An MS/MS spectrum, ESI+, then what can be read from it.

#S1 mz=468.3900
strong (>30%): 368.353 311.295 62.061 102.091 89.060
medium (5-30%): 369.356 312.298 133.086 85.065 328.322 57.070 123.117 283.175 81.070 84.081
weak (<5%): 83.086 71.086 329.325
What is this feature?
Assigned ions: 368.353 C23H46NO2+, 85.065 C5H9O+, 57.070 C4H9+. Ion formula probably C24H54NO7+. (p = 0.52). tR 5.9 min.

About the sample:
Organism: Homo sapiens
Acquired on: Q Exactive
Study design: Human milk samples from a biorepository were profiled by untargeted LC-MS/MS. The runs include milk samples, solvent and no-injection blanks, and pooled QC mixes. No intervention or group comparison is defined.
Material: human milk
Accession: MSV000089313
